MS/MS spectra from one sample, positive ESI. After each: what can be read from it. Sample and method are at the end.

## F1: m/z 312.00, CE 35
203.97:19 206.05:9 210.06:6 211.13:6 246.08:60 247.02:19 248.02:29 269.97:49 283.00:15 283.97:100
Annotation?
Likely inorganic or metal-containing ion. A better scan would help confirm this. RT = 2.4 min

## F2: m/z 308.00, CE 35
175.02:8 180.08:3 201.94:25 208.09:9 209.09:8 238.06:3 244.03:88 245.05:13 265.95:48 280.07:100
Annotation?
Likely inorganic or metal-containing ion. A better scan would help confirm this. RT = 2.4 min

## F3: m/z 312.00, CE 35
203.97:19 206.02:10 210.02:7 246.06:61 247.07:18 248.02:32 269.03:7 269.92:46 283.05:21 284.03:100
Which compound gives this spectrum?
Likely inorganic or metal-containing ion. A better scan would help confirm this. RT = 2.4 min

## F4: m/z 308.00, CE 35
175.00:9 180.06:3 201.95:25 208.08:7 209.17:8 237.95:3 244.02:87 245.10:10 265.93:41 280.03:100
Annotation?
Likely inorganic or metal-containing ion. A better scan would help confirm this. RT = 2.4 min

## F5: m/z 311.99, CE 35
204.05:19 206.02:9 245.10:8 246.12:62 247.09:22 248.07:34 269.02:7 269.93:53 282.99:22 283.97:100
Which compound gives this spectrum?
Likely inorganic or metal-containing ion. A better scan would help confirm this. RT = 2.4 min

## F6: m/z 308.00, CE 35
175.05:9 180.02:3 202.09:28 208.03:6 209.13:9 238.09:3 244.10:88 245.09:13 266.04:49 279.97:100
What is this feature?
Likely inorganic or metal-containing ion. A better scan would help confirm this. RT = 2.4 min

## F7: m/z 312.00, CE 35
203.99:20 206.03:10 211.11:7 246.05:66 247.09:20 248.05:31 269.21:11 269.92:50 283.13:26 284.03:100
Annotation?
Likely inorganic or metal-containing ion. A better scan would help confirm this. RT = 2.4 min

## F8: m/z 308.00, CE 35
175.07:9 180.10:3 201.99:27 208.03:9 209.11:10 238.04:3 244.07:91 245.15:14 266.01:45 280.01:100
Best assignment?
Likely inorganic or metal-containing ion. A better scan would help confirm this. RT = 2.5 min

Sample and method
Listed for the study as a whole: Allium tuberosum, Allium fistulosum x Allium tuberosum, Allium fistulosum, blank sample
Instrument: LTQ-FT (Thermo Fisher Scientific)
Run details: tissue: leaf; cultivar: Nakamidori; organism: Allium fistulosum x Allium tuberosum
Study: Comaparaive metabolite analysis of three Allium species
